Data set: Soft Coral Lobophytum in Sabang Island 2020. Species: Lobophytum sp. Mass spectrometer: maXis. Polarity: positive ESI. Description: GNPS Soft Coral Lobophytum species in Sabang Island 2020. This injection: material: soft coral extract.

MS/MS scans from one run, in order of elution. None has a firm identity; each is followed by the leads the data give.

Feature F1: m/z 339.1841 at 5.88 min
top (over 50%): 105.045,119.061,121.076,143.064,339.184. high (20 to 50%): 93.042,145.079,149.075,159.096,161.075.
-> By mass alone: 119.061 C7H7N2+, 105.045 C6H5N2+.

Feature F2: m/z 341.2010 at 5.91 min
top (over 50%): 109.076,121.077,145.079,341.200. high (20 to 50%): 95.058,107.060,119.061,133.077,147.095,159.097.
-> By mass alone: 119.061 C7H7N2+, 109.076 C6H9N2+, 107.060 C6H7N2+.

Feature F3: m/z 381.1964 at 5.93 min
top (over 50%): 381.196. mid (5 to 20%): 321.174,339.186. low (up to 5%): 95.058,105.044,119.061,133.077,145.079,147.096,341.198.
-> Precursor loses C2H2O to 339.186, C2H4O2 to 321.174. By mass alone: 119.061 C7H7N2+.

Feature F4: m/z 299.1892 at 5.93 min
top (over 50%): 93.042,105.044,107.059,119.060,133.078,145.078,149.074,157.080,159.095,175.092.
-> No confident match or formula.

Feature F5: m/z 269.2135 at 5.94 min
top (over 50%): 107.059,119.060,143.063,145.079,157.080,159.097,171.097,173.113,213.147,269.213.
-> No annotation.

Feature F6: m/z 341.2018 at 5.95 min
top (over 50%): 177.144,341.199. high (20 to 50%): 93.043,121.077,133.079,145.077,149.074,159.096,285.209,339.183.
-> Not annotated.

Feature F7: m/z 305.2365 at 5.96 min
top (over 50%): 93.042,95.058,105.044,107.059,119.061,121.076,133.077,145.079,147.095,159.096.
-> Unassigned.

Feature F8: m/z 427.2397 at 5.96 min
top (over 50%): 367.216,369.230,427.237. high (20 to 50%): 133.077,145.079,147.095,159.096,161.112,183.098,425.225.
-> Unassigned.

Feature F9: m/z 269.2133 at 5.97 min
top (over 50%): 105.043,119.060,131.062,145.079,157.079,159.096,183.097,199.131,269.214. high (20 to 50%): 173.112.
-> Not annotated.

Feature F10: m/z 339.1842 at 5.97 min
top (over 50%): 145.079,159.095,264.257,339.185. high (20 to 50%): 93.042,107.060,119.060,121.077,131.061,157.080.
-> By mass alone: 119.060 C7H7N2+, 107.060 C6H7N2+.

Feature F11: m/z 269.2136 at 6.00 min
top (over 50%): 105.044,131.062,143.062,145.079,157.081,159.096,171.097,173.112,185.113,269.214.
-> Unassigned.

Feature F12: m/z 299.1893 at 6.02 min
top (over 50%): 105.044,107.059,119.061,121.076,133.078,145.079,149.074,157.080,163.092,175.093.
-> No annotation.

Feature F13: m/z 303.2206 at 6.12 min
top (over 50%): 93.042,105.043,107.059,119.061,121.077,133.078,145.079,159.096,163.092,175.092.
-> No annotation.

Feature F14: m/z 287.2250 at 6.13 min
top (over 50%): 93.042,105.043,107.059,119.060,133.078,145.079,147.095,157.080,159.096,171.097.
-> By mass alone: 119.060 C7H7N2+.

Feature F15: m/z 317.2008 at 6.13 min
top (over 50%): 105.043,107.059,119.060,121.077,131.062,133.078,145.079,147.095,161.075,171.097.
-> By mass alone: 119.060 C7H7N2+.

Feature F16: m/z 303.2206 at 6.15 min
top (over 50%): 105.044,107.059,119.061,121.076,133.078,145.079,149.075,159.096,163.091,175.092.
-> Unknown.

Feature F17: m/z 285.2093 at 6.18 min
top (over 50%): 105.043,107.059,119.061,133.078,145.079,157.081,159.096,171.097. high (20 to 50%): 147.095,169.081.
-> By mass alone: 119.061 C7H7N2+.

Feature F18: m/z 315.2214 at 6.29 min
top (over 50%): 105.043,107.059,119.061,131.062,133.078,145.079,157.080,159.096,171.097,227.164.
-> Unknown.

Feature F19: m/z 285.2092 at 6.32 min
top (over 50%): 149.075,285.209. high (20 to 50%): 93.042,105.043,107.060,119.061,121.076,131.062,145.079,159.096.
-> By mass alone: 119.061 C7H7N2+.

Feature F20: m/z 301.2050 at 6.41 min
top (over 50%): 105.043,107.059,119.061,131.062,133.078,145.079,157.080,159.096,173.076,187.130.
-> Unknown.

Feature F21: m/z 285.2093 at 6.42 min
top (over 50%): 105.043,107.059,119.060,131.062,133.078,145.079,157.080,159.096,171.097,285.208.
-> No confident match or formula.

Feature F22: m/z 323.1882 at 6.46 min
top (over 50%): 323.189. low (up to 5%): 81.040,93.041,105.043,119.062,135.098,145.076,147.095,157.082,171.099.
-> No confident match or formula.

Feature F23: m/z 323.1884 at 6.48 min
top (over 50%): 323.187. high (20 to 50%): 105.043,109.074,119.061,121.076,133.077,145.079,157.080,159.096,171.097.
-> By mass alone: 119.061 C7H7N2+.

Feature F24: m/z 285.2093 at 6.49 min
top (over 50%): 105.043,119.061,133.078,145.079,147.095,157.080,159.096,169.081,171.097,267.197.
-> By mass alone: 119.061 C7H7N2+.

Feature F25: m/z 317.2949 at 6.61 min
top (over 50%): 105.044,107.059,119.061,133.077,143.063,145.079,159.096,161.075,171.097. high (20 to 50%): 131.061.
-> By mass alone: 119.061 C7H7N2+.

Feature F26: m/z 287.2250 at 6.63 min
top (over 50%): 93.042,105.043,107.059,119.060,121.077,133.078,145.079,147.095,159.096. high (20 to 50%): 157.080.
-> By mass alone: 119.060 C7H7N2+.

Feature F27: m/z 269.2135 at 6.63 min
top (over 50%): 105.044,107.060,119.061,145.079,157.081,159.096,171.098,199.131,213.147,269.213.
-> Unassigned.

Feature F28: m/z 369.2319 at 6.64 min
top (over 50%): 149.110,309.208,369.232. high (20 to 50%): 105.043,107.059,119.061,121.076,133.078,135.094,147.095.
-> By mass alone: 119.061 C7H7N2+.

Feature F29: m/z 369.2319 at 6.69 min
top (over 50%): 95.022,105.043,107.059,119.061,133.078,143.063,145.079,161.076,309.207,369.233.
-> Not annotated.

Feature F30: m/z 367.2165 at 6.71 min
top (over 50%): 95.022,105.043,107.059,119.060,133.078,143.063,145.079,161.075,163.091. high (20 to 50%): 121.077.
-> By mass alone: 119.060 C7H7N2+.

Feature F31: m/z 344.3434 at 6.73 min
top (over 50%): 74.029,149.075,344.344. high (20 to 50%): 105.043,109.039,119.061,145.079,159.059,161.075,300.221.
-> By mass alone: 119.061 C7H7N2+.

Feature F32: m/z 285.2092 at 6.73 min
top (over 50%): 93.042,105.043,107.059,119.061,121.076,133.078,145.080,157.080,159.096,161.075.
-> Unassigned.

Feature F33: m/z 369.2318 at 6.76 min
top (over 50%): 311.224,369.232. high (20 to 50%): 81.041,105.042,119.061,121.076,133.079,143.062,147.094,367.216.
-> By mass alone: 119.061 C7H7N2+.

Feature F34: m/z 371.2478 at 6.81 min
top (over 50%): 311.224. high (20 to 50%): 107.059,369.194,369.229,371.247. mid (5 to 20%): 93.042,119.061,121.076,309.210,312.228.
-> Unknown.
